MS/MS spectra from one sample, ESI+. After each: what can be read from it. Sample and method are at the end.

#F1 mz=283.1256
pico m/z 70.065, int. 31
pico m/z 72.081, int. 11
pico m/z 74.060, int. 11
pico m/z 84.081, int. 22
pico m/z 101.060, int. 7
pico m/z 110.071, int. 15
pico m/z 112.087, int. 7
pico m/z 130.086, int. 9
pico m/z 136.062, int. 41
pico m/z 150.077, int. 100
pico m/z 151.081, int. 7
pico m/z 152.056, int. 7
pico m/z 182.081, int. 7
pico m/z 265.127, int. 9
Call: Ion formula probably C11H20N2NaO5+. This ion alone may not settle the call. Retention 27 s.

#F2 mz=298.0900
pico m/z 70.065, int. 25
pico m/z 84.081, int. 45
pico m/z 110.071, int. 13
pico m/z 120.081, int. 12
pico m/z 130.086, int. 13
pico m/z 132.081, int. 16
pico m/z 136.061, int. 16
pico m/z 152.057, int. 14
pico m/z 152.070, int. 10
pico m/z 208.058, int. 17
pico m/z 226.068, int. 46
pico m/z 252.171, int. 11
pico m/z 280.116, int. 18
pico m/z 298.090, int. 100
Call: C11H17NNaO7+; most likely C11H17NO7 as [M+Na]+. No structure assigned. Retention 28 s.
Ranked candidates for C11H17NO7 [M+Na]+: CC(O)=NC1C2OCC(O2)C(O)C1OC(C)C(=O)O 0.37 | CC(=O)NC1C2COC(O2)C(O)C1OC(C)C(=O)O 0.09 | C=CC(=O)N(C(C)=O)C1C(O)OC(CO)C(O)C1O 0.06 | something else 0.48
Peak assignments: 70.065: C4H8N+ | 84.081: C5H10N+ | 120.081: C8H10N+ | 130.086: C6H12NO2+ | 132.081: C9H10N+ | 152.070: C8H10NO2+ | 208.058: C8H11NNaO4+ loss of C3H6O3 | 226.068: C8H13NNaO5+ loss of C3H4O2 | 298.090: precursor

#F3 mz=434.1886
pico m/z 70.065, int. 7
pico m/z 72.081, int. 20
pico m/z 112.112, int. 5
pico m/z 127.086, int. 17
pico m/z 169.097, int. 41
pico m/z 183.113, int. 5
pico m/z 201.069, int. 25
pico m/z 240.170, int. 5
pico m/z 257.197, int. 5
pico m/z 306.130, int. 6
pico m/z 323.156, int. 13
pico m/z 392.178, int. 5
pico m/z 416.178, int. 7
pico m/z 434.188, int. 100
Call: C17H32N5O4S2+; most likely C17H31N5O4S2 as [M+H]+. No structure assigned. Likely class: Carboxylic acids and derivatives. Retention 23 s.
Peak assignments: 70.065: C4H8N+ | 72.081: C4H10N+ | 112.112: C7H14N+ | 127.086: C6H11N2O+ | 169.097: C8H13N2O2+ | 183.113: C9H15N2O2+ | 240.170: C12H22N3O2+ | 257.197: C12H25N4O2+ | 306.130: C12H24N3O2S2+ | 323.156: C12H27N4O2S2+ | 392.178: C15H30N5O3S2+ loss of C2H2O | 416.178: C17H30N5O3S2+ loss of H2O | 434.188: precursor

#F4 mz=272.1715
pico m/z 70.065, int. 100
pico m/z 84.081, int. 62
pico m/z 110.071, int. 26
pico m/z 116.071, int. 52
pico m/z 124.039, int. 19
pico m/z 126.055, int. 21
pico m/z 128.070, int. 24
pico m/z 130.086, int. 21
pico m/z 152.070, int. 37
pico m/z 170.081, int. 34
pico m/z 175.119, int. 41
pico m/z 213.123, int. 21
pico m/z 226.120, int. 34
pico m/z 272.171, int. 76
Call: [M+H]+ of C11H21N5O3; a weak lead is Prolylarginine, N=C(N)NCCCC(NC(=O)C1CCCN1)C(=O)O or something close to it. Likely class: Carboxylic acids and derivatives. Retention 20 s.
Ranked candidates for C11H21N5O3 [M+H]+: NC(N)=NCCCC(N)C(=O)N1CCCC1C(=O)O 0.10 | Prolylarginine, N=C(N)NCCCC(NC(=O)C1CCCN1)C(=O)O 0.04 | something else 0.86
Peak assignments: 70.065: C4H8N+ | 84.081: C5H10N+ | 110.071: C5H8N3+ | 116.071: C5H10NO2+ | 124.039: C6H6NO2+ | 126.055: C6H8NO2+ | 128.070: C6H10NO2+ | 130.086: C6H12NO2+ | 152.070: C8H10NO2+ | 170.081: C8H12NO3+ | 175.119: C6H15N4O2+ loss of C5H7NO | 213.123: C10H17N2O3+ loss of CH5N3 | 272.171: precursor

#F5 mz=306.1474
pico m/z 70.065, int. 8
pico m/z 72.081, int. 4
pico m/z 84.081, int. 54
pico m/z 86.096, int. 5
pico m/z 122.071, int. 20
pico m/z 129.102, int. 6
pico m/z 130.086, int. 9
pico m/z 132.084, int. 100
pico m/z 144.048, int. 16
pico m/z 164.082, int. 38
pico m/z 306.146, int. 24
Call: Candidate ion formulas, none certain: C12H24N3O4S+ (93% of fragment height). By mass alone: 130.086 C6H12NO2+, 129.102 C6H13N2O+, 122.071 C6H8N3+, 84.081 C5H10N+, 70.065 C4H8N+. Retention 26 s.

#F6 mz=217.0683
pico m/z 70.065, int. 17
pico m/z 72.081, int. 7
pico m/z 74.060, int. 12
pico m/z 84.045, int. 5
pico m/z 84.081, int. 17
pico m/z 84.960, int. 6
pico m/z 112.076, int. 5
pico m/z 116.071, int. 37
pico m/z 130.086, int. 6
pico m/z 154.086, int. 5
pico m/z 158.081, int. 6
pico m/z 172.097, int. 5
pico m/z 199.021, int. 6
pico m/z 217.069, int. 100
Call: By mass alone: 112.076 C6H10NO+, 84.045 C4H6NO+, 74.060 C3H8NO+, 70.065 C4H8N+. Retention 17 s.

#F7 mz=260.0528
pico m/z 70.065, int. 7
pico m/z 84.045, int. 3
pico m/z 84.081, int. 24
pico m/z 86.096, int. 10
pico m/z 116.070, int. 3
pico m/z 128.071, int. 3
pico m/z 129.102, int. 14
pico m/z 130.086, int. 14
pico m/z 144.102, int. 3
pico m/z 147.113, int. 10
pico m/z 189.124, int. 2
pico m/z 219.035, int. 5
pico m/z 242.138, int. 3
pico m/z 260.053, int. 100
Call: C8H15KNO6+; most likely C8H15NO6 as [M+K]+. No structure assigned. This ion alone may not settle the call. Retention 16 s.
Peak assignments: 70.065: C4H8N+ | 84.045: C4H6NO+ | 84.081: C5H10N+ | 86.096: C5H12N+ | 116.070: C5H10NO2+ | 128.071: C6H10NO2+ | 130.086: C6H12NO2+ | 260.053: precursor

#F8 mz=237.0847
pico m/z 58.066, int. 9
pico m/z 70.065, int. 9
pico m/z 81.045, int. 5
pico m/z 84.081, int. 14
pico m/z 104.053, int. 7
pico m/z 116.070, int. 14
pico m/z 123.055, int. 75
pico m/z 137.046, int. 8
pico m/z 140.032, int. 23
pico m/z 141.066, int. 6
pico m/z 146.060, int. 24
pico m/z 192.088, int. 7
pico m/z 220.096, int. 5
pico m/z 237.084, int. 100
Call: Ion formula probably C9H14N2NaO4+. Retention 26 s.
Peak assignments: 58.066: C3H8N+ | 70.065: C4H8N+ | 81.045: C4H5N2+ | 84.081: C5H10N+ | 116.070: C5H10NO2+ | 123.055: C6H7N2O+ | 140.032: C4H7NNaO3+ loss of C5H7NO | 141.066: C6H9N2O2+ loss of C3H5NaO2 | 146.060: C9H8NO+ loss of H6NNaO3 | 237.084: precursor

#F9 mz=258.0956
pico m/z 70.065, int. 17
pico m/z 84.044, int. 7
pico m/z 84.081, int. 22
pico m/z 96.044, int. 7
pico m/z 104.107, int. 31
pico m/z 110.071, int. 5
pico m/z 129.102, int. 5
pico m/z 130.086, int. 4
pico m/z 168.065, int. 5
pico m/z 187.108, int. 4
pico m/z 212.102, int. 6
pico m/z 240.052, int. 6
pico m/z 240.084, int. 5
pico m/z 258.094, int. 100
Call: Ion formula probably C9H17NNaO6+. This ion alone may not settle the call. Retention 20 s.
Peak assignments: 70.065: C4H8N+ | 84.044: C4H6NO+ | 84.081: C5H10N+ | 96.044: C5H6NO+ | 104.107: C5H14NO+ | 130.086: C6H12NO2+ | 168.065: C8H10NO3+ loss of CH7NaO3 | 240.084: C9H15NNaO5+ loss of H2O | 258.094: precursor

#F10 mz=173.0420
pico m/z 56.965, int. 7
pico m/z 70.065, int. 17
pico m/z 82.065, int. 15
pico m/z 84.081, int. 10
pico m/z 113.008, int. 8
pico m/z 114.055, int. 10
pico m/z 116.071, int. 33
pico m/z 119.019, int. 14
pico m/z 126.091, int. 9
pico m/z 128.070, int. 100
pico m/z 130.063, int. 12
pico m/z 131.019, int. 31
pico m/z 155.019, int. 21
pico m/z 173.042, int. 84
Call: Unknown. Retention 17 s.

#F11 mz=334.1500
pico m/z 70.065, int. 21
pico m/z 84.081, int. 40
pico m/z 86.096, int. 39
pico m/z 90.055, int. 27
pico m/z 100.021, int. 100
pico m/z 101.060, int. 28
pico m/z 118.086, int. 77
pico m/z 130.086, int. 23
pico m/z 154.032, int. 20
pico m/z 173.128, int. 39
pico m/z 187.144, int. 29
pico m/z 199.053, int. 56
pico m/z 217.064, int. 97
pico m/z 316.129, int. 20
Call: By mass alone: 173.128 C8H17N2O2+, 130.086 C6H12NO2+, 118.086 C5H12NO2+, 101.060 C5H9O2+, 90.055 C3H8NO2+, 86.096 C5H12N+, 84.081 C5H10N+, 70.065 C4H8N+. Retention 28 s.

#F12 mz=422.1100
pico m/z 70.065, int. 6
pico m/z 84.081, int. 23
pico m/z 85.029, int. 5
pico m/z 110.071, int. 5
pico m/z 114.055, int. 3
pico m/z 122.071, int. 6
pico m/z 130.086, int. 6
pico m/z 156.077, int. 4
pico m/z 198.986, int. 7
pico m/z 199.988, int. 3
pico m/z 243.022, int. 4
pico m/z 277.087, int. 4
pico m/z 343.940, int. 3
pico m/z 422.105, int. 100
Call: Candidate ion formulas, none certain: C18H21N3O7P+ (80% of fragment height). By mass alone: 130.086 C6H12NO2+, 122.071 C6H8N3+, 114.055 C5H8NO2+, 110.071 C5H8N3+, 85.029 C4H5O2+, 84.081 C5H10N+, 70.065 C4H8N+. Retention 18 s.

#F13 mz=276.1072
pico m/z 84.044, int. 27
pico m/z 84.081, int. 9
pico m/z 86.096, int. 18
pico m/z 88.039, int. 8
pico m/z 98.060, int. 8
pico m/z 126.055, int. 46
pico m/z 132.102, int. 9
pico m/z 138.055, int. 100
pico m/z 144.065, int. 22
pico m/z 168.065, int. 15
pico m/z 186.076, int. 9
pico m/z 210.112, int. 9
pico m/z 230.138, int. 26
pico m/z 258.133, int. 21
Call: [M+H-H2O]+ of C11H19NO8; best candidate, uncertain: N-Acetylmuramic Acid, CC(=O)NC1C(O)OC(CO)C(O)C1OC(C)C(=O)O. Likely class: Organooxygen compounds. Retention 22 s.
Ranked candidates: N-Acetylmuramic Acid, CC(=O)NC1C(O)OC(CO)C(O)C1OC(C)C(=O)O as [M+H-H2O]+ 0.70 | CC(O)=NC1C2OCC(O2)C(O)C1OC(C)C(=O)O as [M+H]+ 0.17 | something else 0.13
Peak assignments: 84.044: C4H6NO+ | 84.081: C5H10N+ | 86.096: C5H12N+ | 88.039: C3H6NO2+ | 98.060: C5H8NO+ | 126.055: C6H8NO2+ | 132.102: C6H14NO2+ | 138.055: C7H8NO2+ | 144.065: C6H10NO3+ | 168.065: C8H10NO3+ | 186.076: C8H12NO4+ loss of C3H6O3

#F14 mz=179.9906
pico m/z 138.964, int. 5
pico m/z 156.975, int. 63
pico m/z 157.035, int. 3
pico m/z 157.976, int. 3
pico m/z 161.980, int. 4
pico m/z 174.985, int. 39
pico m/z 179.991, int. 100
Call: Reads as inorganic or metal-containing ion. Retention 14 s.

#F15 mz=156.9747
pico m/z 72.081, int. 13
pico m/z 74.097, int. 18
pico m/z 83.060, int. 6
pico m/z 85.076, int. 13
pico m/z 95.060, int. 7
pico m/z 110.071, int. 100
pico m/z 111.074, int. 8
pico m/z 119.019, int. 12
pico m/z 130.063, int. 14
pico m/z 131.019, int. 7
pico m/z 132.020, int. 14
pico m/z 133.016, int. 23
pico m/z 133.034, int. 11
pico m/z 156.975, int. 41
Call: Unknown. Retention 15 s.

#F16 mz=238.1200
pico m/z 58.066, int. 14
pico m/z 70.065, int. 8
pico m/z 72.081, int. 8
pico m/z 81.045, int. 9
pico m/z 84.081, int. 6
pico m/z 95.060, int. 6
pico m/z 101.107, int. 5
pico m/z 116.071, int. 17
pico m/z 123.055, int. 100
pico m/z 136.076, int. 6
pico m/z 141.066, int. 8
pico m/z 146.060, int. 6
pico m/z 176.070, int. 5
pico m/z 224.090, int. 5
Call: By mass alone: 141.066 C6H9N2O2+, 136.076 C8H10NO+, 123.055 C6H7N2O+, 116.071 C5H10NO2+, 95.060 C5H7N2+, 84.081 C5H10N+, 81.045 C4H5N2+, 72.081 C4H10N+, 70.065 C4H8N+, 58.066 C3H8N+. Retention 26 s.

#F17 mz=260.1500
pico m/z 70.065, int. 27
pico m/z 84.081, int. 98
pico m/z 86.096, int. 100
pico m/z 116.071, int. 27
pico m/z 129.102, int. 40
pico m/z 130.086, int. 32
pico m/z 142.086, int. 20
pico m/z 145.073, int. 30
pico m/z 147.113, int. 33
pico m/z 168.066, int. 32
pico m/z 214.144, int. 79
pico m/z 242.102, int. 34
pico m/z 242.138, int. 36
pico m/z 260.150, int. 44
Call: Ion formula probably C12H22NO5+. Retention 29 s.
Peak assignments: 70.065: C4H8N+ | 84.081: C5H10N+ | 86.096: C5H12N+ | 116.071: C5H10NO2+ | 130.086: C6H12NO2+ | 142.086: C7H12NO2+ | 214.144: C11H20NO3+ loss of CH2O2 | 242.138: C12H20NO4+ loss of H2O | 260.150: precursor

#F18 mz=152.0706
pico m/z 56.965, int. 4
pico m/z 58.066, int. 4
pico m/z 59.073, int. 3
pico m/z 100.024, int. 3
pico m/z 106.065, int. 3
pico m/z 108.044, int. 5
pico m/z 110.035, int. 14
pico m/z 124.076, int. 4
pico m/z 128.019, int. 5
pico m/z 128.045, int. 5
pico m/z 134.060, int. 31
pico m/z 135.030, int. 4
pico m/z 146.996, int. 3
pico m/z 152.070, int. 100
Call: Ion formula probably C8H10NO2+. May be an in-source fragment. Retention 19 s.
Peak assignments: 106.065: C7H8N+ loss of CH2O2 | 108.044: C6H6NO+ loss of C2H4O | 124.076: C7H10NO+ loss of CO | 134.060: C8H8NO+ loss of H2O | 152.070: precursor

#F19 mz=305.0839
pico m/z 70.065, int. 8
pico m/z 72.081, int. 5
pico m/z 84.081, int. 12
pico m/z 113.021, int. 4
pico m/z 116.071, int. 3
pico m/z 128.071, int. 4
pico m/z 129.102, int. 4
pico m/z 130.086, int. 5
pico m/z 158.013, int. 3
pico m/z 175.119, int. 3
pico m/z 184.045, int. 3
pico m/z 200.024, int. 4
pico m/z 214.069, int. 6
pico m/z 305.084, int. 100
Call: By mass alone: 130.086 C6H12NO2+, 116.071 C5H10NO2+, 84.081 C5H10N+, 72.081 C4H10N+, 70.065 C4H8N+. Retention 17 s.

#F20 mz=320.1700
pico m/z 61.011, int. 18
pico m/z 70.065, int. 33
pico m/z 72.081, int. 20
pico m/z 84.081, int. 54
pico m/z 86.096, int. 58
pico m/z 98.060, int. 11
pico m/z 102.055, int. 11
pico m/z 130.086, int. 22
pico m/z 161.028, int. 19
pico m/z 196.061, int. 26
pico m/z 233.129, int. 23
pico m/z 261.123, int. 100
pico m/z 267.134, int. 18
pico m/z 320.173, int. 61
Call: Ion formula probably C15H22N5O3+. Retention 28 s.
Ranked candidates for C15H21N5O3 [M+H]+: N=C(N)NCCCC1NC(=O)C(Cc2ccc(O)cc2)NC1=O 0.41 | something else 0.59
Peak assignments: 70.065: C4H8N+ | 72.081: C4H10N+ | 84.081: C5H10N+ | 86.096: C5H12N+ | 98.060: C5H8NO+ | 102.055: C4H8NO2+ | 130.086: C6H12NO2+ | 233.129: C13H17N2O2+ loss of C2H5N3O | 261.123: C14H17N2O3+ loss of CH5N3 | 267.134: C11H17N5O3+• | 320.173: precursor

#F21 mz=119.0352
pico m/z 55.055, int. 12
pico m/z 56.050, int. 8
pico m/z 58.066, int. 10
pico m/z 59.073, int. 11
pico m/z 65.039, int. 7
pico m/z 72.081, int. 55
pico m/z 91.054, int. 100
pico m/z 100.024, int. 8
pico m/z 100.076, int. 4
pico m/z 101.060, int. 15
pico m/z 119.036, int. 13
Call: Ion formula C5H3N4+; adduct and structure open. This ion alone may not settle the call. Retention 21 s.

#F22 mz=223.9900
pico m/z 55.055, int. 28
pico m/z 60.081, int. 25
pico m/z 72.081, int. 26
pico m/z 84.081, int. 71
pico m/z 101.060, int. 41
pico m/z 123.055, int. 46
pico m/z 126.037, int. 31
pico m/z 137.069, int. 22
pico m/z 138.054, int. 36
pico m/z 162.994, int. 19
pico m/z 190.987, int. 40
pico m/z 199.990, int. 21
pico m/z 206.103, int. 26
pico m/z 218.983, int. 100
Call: No annotation. Retention 15 s.

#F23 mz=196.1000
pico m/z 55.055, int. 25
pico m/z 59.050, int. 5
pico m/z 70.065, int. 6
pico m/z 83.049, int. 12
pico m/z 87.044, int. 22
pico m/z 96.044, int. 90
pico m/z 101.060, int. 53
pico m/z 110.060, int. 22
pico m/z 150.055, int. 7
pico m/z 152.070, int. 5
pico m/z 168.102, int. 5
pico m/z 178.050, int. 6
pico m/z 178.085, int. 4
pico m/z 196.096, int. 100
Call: Candidate ion formulas, none certain: C7H18NO3S+ (65% of fragment height). The first would be C7H17NO3S as [M+H]+. Under C7H18NO3S+: assigned ions: 110.060 C6H8NO+, 101.060 C5H9O2+, 96.044 C5H6NO+, 87.044 C4H7O2+, 83.049 C5H7O+, 70.065 C4H8N+, 59.050 C3H7O+, 55.055 C4H7+. Retention 24 s.

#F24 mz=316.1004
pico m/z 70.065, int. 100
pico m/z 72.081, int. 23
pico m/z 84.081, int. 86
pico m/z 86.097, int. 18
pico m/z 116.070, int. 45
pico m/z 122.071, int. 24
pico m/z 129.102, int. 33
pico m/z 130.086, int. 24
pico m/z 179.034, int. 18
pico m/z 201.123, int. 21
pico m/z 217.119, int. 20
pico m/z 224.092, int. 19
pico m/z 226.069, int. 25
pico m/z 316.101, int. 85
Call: [M+Na]+ of C11H19NO8; a weak lead is N-Acetylmuramic Acid, CC(=O)NC1C(O)OC(CO)C(O)C1OC(C)C(=O)O or something close to it. Retention 27 s.
Ranked candidates for C11H19NO8 [M+Na]+: N-Acetylmuramic Acid, CC(=O)NC1C(O)OC(CO)C(O)C1OC(C)C(=O)O 0.52 | something else 0.48
Peak assignments: 70.065: C4H8N+ | 72.081: C4H10N+ | 84.081: C5H10N+ | 86.097: C5H12N+ | 116.070: C5H10NO2+ | 130.086: C6H12NO2+ | 179.034: C9H7O4+ | 224.092: C11H14NO4+ loss of H5NaO4 | 226.069: C8H13NNaO5+ loss of C3H6O3 | 316.101: precursor

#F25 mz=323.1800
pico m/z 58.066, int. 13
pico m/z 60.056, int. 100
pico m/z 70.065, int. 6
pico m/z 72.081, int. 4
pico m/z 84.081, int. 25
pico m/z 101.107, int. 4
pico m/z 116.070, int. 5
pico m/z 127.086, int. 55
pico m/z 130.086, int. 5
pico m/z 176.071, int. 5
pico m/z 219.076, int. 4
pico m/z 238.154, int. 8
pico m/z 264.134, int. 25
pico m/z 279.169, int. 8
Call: By mass alone: 127.086 C6H11N2O+, 84.081 C5H10N+, 70.065 C4H8N+, 58.066 C3H8N+. Retention 25 s.

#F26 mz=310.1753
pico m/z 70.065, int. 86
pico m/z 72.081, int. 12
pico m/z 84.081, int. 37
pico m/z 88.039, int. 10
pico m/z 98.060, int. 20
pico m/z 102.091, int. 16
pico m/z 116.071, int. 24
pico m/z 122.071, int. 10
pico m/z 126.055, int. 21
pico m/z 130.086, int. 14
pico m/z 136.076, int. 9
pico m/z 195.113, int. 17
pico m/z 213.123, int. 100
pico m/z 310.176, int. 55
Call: [M+H]+ of C15H23N3O4; probably Pro-Pro-Pro, O=C(O)C1CCCN1C(=O)C1CCCN1C(=O)C1CCCN1 or a near isomer. Likely class: Polypeptides. Retention 25 s.
Ranked candidates for C15H23N3O4 [M+H]+: Pro-Pro-Pro, O=C(O)C1CCCN1C(=O)C1CCCN1C(=O)C1CCCN1 0.76 | something else 0.24
Peak assignments: 70.065: C4H8N+ | 72.081: C4H10N+ | 84.081: C5H10N+ | 88.039: C3H6NO2+ | 98.060: C5H8NO+ | 102.091: C5H12NO+ | 116.071: C5H10NO2+ | 122.071: C6H8N3+ | 126.055: C6H8NO2+ | 130.086: C6H12NO2+ | 136.076: C8H10NO+ | 195.113: C10H15N2O2+ | 213.123: C10H17N2O3+ loss of C5H7NO | 310.176: precursor

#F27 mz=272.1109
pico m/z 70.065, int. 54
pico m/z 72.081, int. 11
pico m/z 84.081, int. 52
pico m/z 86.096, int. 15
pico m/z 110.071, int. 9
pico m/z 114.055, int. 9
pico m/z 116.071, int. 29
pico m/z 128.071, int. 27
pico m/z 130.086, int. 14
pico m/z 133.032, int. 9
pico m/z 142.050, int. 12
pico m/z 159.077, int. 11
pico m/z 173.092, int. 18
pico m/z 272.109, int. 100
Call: Ion formula probably C10H19NNaO6+. This ion alone may not settle the call. Retention 27 s.
Peak assignments: 70.065: C4H8N+ | 72.081: C4H10N+ | 84.081: C5H10N+ | 86.096: C5H12N+ | 114.055: C5H8NO2+ | 116.071: C5H10NO2+ | 128.071: C6H10NO2+ | 130.086: C6H12NO2+ | 142.050: C6H8NO3+ | 272.109: precursor

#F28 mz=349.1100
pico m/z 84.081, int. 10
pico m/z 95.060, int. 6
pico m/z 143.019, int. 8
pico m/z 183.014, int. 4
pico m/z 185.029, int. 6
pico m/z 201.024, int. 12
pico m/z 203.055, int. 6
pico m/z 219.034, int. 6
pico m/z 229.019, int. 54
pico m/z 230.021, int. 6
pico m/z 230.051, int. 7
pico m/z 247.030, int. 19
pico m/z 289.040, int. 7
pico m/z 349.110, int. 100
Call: By mass alone: 95.060 C5H7N2+, 84.081 C5H10N+. Retention 18 s.

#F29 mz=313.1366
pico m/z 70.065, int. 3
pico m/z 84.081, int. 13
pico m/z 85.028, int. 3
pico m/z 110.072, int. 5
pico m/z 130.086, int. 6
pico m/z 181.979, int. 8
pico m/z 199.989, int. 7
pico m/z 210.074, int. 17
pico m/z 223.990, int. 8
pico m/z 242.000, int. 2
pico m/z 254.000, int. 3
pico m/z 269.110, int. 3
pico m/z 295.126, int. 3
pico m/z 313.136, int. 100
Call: Ion formula probably C12H22N2NaO6+. This ion alone may not settle the call. Retention 18 s.
Peak assignments: 70.065: C4H8N+ | 84.081: C5H10N+ | 85.028: C4H5O2+ | 130.086: C6H12NO2+ | 210.074: C8H13NNaO4+ | 269.110: C10H18N2NaO5+ loss of C2H4O | 295.126: C12H20N2NaO5+ loss of H2O | 313.136: precursor

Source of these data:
Organism or sample type: Mus musculus
Acquired on: Q Exactive
Run details: latitude and longitude as deposited: 42.06 N, 87.67 W; method: C18 reverse phase, positive mode, Q Exactive; material: stool; extract: methanol-water (1:1); strain: C57BL/6N; time: necropsy; sleep: ad libitum; treatment: BBS (control)
Data set: ONR Primary - Stool
MassIVE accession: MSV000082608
